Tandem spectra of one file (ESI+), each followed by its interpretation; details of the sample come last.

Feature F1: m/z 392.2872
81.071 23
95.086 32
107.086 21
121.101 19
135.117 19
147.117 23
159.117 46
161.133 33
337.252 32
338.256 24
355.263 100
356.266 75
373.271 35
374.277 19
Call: Likely formula C24H38O4 ([M+H]+, ion C24H39O4+). What was isolated is the M+1 isotope of that ion. (p = 0.76). Elutes at 275 s.

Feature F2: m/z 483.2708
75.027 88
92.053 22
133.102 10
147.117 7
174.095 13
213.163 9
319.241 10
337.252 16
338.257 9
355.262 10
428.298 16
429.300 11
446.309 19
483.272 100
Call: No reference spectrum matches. No confident formula. Fragments with one fitting formula: 147.117 C11H15+, 133.102 C10H13+. Elutes at 276 s.

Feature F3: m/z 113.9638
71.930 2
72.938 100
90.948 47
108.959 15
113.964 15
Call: Probably not a sample metabolite as such: iron adduct ion, FeC2H4NO+. (p = 0.97). Elutes at 277 s.

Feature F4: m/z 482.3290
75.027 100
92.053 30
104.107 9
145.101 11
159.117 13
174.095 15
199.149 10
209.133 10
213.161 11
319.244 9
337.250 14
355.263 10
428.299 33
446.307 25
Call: Tentatively CSCCNC(=O)CCC(C)C1CCC2C3C(O)CC4CC(O)CCC4(C)C3CC(O)C12C or a related isomer (C27H47NO4S, [M+H]+). (p = 0.52). Elutes at 277 s.
Assigned peaks: 75.027 C3H7S+; 92.053 C3H10NS+; 104.107 C5H14NO+; 145.101 C11H13+; 159.117 C12H15+; 174.095 C8H16NOS+; 209.133 C16H17+; 355.263 C24H35O2+; 428.299 C27H42NOS+
Chance of each structure for C27H47NO4S [M+H]+: 36% CSCCNC(=O)CCC(C)C1CCC2C3C(O)CC4CC(O)CCC4(C)C3CC(O)C12C; 14% CSCCNC(=O)CCC(C)C1CCC2C3C(O)C(O)C4CC(O)CCC4(C)C3CCC12C; 3% CSCCNC(=O)CCC(C)C1C(O)CC2C3C(O)CC4CC(O)CCC4(C)C3CCC21C (in silico); 47% other

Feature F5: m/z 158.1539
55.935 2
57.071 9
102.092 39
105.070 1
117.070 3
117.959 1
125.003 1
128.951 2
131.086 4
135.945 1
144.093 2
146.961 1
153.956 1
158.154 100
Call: Likely formula C9H19NO ([M+H]+, ion C9H20NO+). This scan alone may not settle the call. (p = 0.79). Elutes at 277 s.
Assigned peaks: 57.071 C4H9+; 102.092 C5H12NO+; 158.154 C9H20NO+ precursor

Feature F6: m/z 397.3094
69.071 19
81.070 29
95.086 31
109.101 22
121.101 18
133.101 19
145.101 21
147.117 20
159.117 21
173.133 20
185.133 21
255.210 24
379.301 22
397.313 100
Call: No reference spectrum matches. No confident formula. Fragments with one fitting formula: 173.133 C13H17+, 159.117 C12H15+, 147.117 C11H15+, 145.101 C11H13+, 133.101 C10H13+, 121.101 C9H13+, 109.101 C8H13+, 95.086 C7H11+, 81.070 C6H9+. Elutes at 277 s.

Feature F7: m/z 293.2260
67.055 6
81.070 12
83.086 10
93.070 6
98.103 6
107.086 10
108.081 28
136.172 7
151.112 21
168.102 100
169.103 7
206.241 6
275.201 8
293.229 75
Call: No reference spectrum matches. No confident formula. Fragments with one fitting formula: 107.086 C8H11+, 93.070 C7H9+, 83.086 C6H11+, 81.070 C6H9+. Elutes at 278 s.

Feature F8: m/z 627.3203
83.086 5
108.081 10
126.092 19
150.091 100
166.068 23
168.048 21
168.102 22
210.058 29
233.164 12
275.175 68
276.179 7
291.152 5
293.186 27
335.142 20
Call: Tentative composition C33H47N4O6S+. (p = 0.81). Elutes at 278 s.
Assigned peaks: 83.086 C6H11+; 108.081 C7H10N+; 126.092 C7H12NO+; 150.091 C9H12NO+; 166.068 C9H12NS+; 168.048 C8H10NOS+; 168.102 C9H14NO2+; 210.058 C10H12NO2S+; 233.164 C14H21N2O+; 275.175 C16H23N2O2+; 291.152 C16H23N2OS+; 293.186 C16H25N2O3+

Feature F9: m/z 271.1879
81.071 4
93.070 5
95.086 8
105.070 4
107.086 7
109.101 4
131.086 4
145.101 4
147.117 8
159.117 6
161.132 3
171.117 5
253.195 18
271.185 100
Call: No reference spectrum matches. No confident formula. Elutes at 280 s.

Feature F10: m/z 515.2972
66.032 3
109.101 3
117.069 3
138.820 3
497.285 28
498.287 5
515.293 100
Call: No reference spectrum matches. Candidate ion formulas, none certain: C25H43N2O9+ 0.20. Fragments with one fitting formula: 109.101 C8H13+. Elutes at 282 s.

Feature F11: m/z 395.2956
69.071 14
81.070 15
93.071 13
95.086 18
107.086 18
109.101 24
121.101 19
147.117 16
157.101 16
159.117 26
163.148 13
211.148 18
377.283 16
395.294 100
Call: Tentative composition C27H39O2+. This ion alone may not settle the call. (p = 0.51). Elutes at 282 s.
Assigned peaks: 69.071 C5H9+; 81.070 C6H9+; 93.071 C7H9+; 95.086 C7H11+; 107.086 C8H11+; 109.101 C8H13+; 121.101 C9H13+; 147.117 C11H15+; 157.101 C12H13+; 159.117 C12H15+; 163.148 C12H19+; 211.148 C16H19+; 377.283 C27H37O+; 395.294 C27H39O2+ precursor

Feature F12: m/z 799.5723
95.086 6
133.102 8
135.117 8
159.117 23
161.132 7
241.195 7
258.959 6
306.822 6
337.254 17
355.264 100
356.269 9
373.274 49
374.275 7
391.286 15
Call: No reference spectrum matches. No confident formula. Fragments with one fitting formula: 161.132 C12H17+, 159.117 C12H15+, 135.117 C10H15+, 133.102 C10H13+, 95.086 C7H11+. Elutes at 282 s.

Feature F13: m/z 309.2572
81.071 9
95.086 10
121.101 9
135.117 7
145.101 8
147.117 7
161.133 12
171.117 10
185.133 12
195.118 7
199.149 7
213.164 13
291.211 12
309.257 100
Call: Tentative composition C23H33+. (p = 0.61). Elutes at 283 s.
Assigned peaks: 81.071 C6H9+; 95.086 C7H11+; 121.101 C9H13+; 135.117 C10H15+; 145.101 C11H13+; 147.117 C11H15+; 161.133 C12H17+; 171.117 C13H15+; 185.133 C14H17+; 195.118 C15H15+; 199.149 C15H19+; 213.164 C16H21+; 309.257 C23H33+ precursor
Chance of each structure for C23H32 [M+H]+: 13% C=C1C=C2C(=C)CC3C4CC=C(CC)C4(C)CCC3C2(C)CC1; 7% C=C1C=C2CCC3C(CCC4(C)C(=CC)C(=C)CC34)C2(C)CC1; 80% other

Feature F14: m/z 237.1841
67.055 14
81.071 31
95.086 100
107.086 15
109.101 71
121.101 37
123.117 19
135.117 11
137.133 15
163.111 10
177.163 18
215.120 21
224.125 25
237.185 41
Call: Likely formula C15H24O2 ([M+H]+, ion C15H25O2+). (p = 0.74). Elutes at 284 s.
Assigned peaks: 67.055 C5H7+; 81.071 C6H9+; 95.086 C7H11+; 107.086 C8H11+; 109.101 C8H13+; 121.101 C9H13+; 123.117 C9H15+; 135.117 C10H15+; 137.133 C10H17+; 163.111 C11H15O+; 177.163 C13H21+; 237.185 C15H25O2+ precursor
Chance of each structure for C15H24O2 [M+H]+: 10% farnesoic acid, CC(C)=CCCC(C)=CCCC(C)=CC(=O)O; 3% CC1=C(CC2CC(=O)OC2C)C(C)(C)CCC1; 3% 3,5,6,10-tetramethylundeca-2,4,9-trienoic acid, CC(C)=CCCC(C)C(C)=CC(C)=CC(=O)O; 84% other

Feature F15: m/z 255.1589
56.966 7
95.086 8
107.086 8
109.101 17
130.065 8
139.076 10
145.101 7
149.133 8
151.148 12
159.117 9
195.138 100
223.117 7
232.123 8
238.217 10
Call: Likely formula C14H22O4 ([M+H]+, ion C14H23O4+). This scan alone may not settle the call. (p = 0.85). Elutes at 287 s.
Assigned peaks: 95.086 C7H11+; 107.086 C8H11+; 109.101 C8H13+; 139.076 C8H11O2+; 145.101 C11H13+; 149.133 C11H17+; 151.148 C11H19+; 159.117 C12H15+; 195.138 C12H19O2+

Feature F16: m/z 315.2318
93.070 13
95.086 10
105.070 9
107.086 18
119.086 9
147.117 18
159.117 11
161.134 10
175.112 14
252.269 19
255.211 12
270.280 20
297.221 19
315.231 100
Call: Ion formula C21H31O2+; adduct and structure open. (p = 1.00). Elutes at 288 s.
Assigned peaks: 93.070 C7H9+; 95.086 C7H11+; 105.070 C8H9+; 107.086 C8H11+; 119.086 C9H11+; 147.117 C11H15+; 159.117 C12H15+; 161.134 C12H17+; 175.112 C12H15O+; 255.211 C19H27+; 297.221 C21H29O+; 315.231 C21H31O2+ precursor
Chance of each structure: 28% Alfaxalone, CC(=O)C1CCC2C3CCC4CC(O)CCC4(C)C3C(=O)CC12C as [M+H-H2O]+; 9% 16-Dehydropregnenolone, CC(=O)C1=CCC2C3CC=C4CC(O)CCC4(C)C3CCC12C as [M+H]+; 9% 17alpha-hydroxypregnenolone, CC(=O)C1(O)CCC2C3CC=C4CC(O)CCC4(C)C3CCC21C as [M+H-H2O]+; 8% CC(=O)C1=CCC2C3CCC4CCCCC4(C)C3C(=O)CC12C as [M+H]+; 46% other

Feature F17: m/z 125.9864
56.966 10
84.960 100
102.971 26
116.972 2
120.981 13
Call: Probably not a sample metabolite as such: calcium adduct ion, CaC3H4NO2+. (p = 0.65). Elutes at 288 s.

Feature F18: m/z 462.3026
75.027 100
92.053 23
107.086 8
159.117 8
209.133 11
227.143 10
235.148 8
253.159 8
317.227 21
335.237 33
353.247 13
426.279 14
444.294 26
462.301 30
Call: Tentatively CSCCNC(=O)CCC(C)C1CCC2C3C(=O)CC4CC(O)CCC4(C)C3CC(O)C12C (C27H45NO4S, [M+H-H2O]+). (p = 0.55). Elutes at 289 s.
Assigned peaks: 75.027 C3H7S+; 92.053 C3H10NS+; 107.086 C8H11+; 159.117 C12H15+; 209.133 C16H17+; 227.143 C16H19O+; 235.148 C18H19+; 253.159 C18H21O+; 317.227 C24H29+; 335.237 C24H31O+; 353.247 C24H33O2+; 444.294 C27H42NO2S+; 462.301 C27H44NO3S+ precursor
Chance of each structure for C27H45NO4S [M+H-H2O]+: 55% CSCCNC(=O)CCC(C)C1CCC2C3C(=O)CC4CC(O)CCC4(C)C3CC(O)C12C; 45% other

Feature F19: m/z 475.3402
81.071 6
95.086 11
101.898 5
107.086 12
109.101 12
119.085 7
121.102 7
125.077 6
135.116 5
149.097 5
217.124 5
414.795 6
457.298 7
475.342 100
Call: Ion formula C29H47O5+; adduct and structure open. This scan alone may not settle the call. (p = 0.96). Elutes at 290 s.
Assigned peaks: 81.071 C6H9+; 95.086 C7H11+; 107.086 C8H11+; 109.101 C8H13+; 119.085 C9H11+; 121.102 C9H13+; 135.116 C10H15+; 475.342 C29H47O5+ precursor

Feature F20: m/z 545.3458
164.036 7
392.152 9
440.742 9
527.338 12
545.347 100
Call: Tentative composition C30H50NaO7+. This scan alone may not settle the call. Elutes at 291 s.

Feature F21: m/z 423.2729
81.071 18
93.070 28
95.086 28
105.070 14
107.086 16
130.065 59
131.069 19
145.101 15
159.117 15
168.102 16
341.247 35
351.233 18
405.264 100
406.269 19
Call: Likely formula C24H38O6 ([M+H]+, ion C24H39O6+). This scan alone may not settle the call. (p = 0.87). Elutes at 291 s.
Assigned peaks: 81.071 C6H9+; 93.070 C7H9+; 95.086 C7H11+; 105.070 C8H9+; 107.086 C8H11+; 145.101 C11H13+; 159.117 C12H15+; 341.247 C23H33O2+; 351.233 C24H31O2+; 405.264 C24H37O5+

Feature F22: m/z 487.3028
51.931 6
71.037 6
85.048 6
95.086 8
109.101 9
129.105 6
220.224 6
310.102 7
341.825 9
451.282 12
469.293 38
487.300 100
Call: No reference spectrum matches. Candidate ion formulas, none certain: C24H43N2O8+ 0.10. Losses from the precursor: H2O to 469.293, 2 H2O to 451.282. Fragments with one fitting formula: 109.101 C8H13+. Elutes at 292 s.

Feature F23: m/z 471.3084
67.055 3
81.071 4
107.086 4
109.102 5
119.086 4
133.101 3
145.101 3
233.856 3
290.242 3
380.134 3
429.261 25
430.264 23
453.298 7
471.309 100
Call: Tentative composition C27H44NaO5+. (p = 0.71). Elutes at 292 s.
Assigned peaks: 67.055 C5H7+; 81.071 C6H9+; 107.086 C8H11+; 109.102 C8H13+; 119.086 C9H11+; 133.101 C10H13+; 145.101 C11H13+; 429.261 C24H38NaO5+; 453.298 C27H42NaO4+; 471.309 C27H44NaO5+ precursor

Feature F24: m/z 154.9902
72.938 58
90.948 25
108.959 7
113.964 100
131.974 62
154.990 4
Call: Reads as inorganic or metal-containing ion. (p = 0.80). Elutes at 292 s.

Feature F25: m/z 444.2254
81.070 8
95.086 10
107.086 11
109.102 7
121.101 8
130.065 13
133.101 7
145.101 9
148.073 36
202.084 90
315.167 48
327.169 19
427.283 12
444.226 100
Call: Tentative composition C25H31N3NaO3+. This scan alone may not settle the call. (p = 0.87). Elutes at 293 s.
Assigned peaks: 81.070 C6H9+; 95.086 C7H11+; 107.086 C8H11+; 109.102 C8H13+; 121.101 C9H13+; 130.065 C9H8N+; 133.101 C10H13+; 145.101 C11H13+; 148.073 C7H11NNaO+; 202.084 C10H13NNaO2+; 315.167 C16H24N2NaO3+; 327.169 C17H24N2NaO3+; 444.226 C25H31N3NaO3+ precursor

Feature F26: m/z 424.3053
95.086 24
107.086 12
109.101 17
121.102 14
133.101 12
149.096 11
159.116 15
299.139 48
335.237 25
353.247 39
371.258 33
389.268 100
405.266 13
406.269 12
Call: Tentatively CC(CCC(=O)O)C1CCC2C3C(=O)C(O)C4CC(O)CCC4(C)C3CCC12C or a related isomer (C24H38O5, [M+NH4]+). (p = 0.57). Elutes at 294 s.
Assigned peaks: 95.086 C7H11+; 107.086 C8H11+; 109.101 C8H13+; 121.102 C9H13+; 133.101 C10H13+; 149.096 C10H13O+; 159.116 C12H15+; 335.237 C24H31O+; 353.247 C24H33O2+; 371.258 C24H35O3+; 389.268 C24H37O4+

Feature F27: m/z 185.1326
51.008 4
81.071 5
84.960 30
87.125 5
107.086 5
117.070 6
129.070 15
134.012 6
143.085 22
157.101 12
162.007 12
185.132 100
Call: Tentative composition C14H17+. (p = 0.85). Elutes at 297 s.
Assigned peaks: 81.071 C6H9+; 107.086 C8H11+; 117.070 C9H9+; 129.070 C10H9+; 143.085 C11H11+; 157.101 C12H13+; 185.132 C14H17+ precursor

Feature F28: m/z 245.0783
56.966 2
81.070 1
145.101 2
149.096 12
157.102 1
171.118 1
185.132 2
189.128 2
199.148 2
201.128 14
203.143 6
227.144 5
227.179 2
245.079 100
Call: Ion formula C12H14NaO4+; adduct and structure open. This ion alone may not settle the call. Elutes at 298 s.

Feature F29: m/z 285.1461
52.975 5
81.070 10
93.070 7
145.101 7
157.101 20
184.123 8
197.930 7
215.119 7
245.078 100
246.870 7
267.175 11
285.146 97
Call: Tentative composition C16H22NaO3+. This scan alone may not settle the call. Elutes at 298 s.

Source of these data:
Organism: Rattus norvegicus
Mass spectrometer: Q Exactive
Latitude and longitude as deposited: 42.06 N, 87.67 W
Material: feces
Sleep: sleep deprivation
Extract: methanol-water methanol-water (1:1)
Treatment: control diet
Strain: Sprague Dawley
Time: time point 4
Method: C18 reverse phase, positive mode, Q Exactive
Title: ONR Primary - Stool and Plasma
Repository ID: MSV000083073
